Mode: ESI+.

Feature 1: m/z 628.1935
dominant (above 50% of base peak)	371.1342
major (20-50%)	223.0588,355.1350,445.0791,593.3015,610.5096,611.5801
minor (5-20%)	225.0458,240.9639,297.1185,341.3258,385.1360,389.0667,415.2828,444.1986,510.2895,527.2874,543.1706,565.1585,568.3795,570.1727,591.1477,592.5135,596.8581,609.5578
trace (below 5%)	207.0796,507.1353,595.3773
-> Likely siloxane background ion. This scan alone may not settle the call. (p = 0.93). It comes off at 607 s.

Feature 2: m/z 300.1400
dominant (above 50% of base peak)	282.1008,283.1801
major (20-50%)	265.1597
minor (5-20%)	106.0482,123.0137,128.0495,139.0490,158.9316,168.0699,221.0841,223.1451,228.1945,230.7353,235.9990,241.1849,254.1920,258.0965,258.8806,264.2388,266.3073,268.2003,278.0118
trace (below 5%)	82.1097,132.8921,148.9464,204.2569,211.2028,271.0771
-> Best ion formula, uncertain: C10H18N7O4+. This scan alone may not settle the call. It comes off at 707 s.

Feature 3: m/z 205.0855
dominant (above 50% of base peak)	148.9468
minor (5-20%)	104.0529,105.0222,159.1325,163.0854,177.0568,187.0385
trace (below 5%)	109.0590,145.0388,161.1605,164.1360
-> Best ion formula, uncertain: C12H13O3+. This scan alone may not settle the call. Much of the strong signal is not assigned to this ion. It comes off at 642 s.

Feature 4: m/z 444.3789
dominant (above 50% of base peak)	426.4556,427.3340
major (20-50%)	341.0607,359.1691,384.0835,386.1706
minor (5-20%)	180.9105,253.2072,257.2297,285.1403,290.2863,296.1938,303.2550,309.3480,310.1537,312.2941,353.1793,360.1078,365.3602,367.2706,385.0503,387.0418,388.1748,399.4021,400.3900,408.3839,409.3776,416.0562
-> Likely siloxane background ion. This scan alone may not settle the call. (p = 0.93). It comes off at 612 s.

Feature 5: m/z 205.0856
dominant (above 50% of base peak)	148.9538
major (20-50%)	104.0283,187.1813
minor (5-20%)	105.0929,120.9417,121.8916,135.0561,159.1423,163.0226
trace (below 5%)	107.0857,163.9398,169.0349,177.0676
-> Best ion formula, uncertain: C12H13O3+. This scan alone may not settle the call. Much of the strong signal is not assigned to this ion. It comes off at 669 s.

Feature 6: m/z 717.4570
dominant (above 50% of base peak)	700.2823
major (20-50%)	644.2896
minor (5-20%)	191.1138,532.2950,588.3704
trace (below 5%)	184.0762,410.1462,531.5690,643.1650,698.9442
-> Best ion formula, uncertain: C42H61N4O6+. This scan alone may not settle the call. Much of the strong signal is not assigned to this ion. It comes off at 635 s.

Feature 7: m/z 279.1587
dominant (above 50% of base peak)	149.0233 [C8H5O3+]
trace (below 5%)	95.0852,109.1006,123.1165,279.1583 [precursor]
-> Tentatively Dibutyl phthalate, CCCCOC(=O)c1ccccc1C(=O)OCCCC or a related isomer (C16H22O4, [M+H]+). Likely class: Benzene and substituted derivatives. (p = 0.52). It comes off at 638 s.
Possible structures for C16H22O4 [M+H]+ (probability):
- 52% Dibutyl phthalate, CCCCOC(=O)c1ccccc1C(=O)OCCCC
- 7% Diisobutyl phthalate, CC(C)COC(=O)c1ccccc1C(=O)OCC(C)C
- 5% MEHP, CCCCC(CC)COC(=O)c1ccccc1C(=O)O
- 36% other

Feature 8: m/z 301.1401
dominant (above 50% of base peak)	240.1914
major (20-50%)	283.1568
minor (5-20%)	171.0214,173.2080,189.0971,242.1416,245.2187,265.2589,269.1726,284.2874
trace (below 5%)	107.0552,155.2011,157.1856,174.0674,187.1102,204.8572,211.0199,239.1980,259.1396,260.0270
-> Best ion formula, uncertain: C16H22NaO4+. This scan alone may not settle the call. It comes off at 692 s.

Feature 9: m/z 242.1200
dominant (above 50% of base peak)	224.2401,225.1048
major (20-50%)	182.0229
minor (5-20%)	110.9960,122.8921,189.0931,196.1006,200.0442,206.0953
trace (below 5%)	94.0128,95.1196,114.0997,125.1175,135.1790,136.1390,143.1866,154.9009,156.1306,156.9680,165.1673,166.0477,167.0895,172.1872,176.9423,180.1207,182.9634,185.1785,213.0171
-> Best ion formula, uncertain: C12H20NO2S+. This scan alone may not settle the call. Much of the strong signal is not assigned to this ion. It comes off at 617 s.

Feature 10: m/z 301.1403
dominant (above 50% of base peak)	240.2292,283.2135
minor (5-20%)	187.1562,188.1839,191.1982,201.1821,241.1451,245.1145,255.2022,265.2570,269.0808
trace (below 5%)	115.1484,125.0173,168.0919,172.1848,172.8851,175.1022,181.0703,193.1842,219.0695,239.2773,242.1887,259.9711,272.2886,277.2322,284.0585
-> Ion formula C16H22NaO4+; adduct and structure open. Another ion of the same compound would help confirm this. It comes off at 610 s.

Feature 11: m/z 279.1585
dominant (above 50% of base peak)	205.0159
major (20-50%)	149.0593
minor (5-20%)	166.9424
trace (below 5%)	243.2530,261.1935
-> Best ion formula, uncertain: C16H23O4+. Much of the strong signal is not assigned to this ion. It comes off at 700 s.

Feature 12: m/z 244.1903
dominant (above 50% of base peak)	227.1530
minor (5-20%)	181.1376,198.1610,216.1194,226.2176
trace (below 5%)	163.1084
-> Ion formula C13H26NO3+; adduct and structure open. This scan alone may not settle the call. It comes off at 616 s.

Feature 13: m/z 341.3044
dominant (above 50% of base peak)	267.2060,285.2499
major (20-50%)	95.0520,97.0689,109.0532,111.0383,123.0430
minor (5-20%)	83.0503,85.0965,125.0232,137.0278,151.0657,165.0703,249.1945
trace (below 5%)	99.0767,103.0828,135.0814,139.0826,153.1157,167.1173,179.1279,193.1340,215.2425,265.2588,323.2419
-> Best ion formula, uncertain: C21H41O3+. This scan alone may not settle the call. Much of the strong signal is not assigned to this ion. It comes off at 704 s.

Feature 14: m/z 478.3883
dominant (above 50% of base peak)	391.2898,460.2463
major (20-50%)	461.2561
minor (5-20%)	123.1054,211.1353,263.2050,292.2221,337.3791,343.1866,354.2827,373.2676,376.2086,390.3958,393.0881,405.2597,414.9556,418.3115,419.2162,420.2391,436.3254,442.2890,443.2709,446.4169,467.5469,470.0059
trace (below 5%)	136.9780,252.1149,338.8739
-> Best ion formula, uncertain: C29H52NO4+. Much of the strong signal is not assigned to this ion. It comes off at 694 s.

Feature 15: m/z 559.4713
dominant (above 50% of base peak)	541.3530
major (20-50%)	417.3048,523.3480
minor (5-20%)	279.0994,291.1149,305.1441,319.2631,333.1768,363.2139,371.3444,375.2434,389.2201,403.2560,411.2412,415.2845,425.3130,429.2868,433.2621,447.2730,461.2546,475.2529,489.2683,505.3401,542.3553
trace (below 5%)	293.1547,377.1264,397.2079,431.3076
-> Best ion formula, uncertain: C36H63O4+. This scan alone may not settle the call. Much of the strong signal is not assigned to this ion. It comes off at 698 s.

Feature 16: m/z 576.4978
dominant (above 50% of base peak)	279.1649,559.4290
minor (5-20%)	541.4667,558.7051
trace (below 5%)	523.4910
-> Ion formula C36H66NO4+; adduct and structure open. This scan alone may not settle the call. Much of the strong signal is not assigned to this ion. It comes off at 697 s.

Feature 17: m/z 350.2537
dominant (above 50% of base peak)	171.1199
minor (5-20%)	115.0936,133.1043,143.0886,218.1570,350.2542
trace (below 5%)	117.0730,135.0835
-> Candidate ion formulas, none certain: C18H40NOS2+, score 0.19. It comes off at 655 s.

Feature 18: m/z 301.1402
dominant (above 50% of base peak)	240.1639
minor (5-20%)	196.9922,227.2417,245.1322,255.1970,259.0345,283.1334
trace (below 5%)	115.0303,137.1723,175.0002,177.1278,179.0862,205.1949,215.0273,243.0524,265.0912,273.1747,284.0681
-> Ion formula C16H22NaO4+; adduct and structure open. Another ion of the same compound would help confirm this. It comes off at 668 s.

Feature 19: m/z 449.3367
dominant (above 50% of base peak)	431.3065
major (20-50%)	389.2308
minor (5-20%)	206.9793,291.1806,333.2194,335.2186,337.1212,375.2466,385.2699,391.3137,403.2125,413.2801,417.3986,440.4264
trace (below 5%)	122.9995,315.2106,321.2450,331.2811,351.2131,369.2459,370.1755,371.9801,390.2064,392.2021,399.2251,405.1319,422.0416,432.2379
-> Best ion formula, uncertain: C26H45N2O4+. This scan alone may not settle the call. It comes off at 690 s.

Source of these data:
Organism or sample type: Homo sapiens
Mass spectrometer: LTQ Velos ETD
Study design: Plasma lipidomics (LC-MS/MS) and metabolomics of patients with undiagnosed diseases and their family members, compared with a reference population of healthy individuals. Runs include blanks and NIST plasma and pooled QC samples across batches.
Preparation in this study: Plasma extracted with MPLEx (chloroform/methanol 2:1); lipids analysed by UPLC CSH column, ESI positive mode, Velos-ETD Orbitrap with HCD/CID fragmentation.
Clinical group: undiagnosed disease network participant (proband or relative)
Material: blood plasma
Method: LC-MS/MS lipidomics, positive mode
Dataset: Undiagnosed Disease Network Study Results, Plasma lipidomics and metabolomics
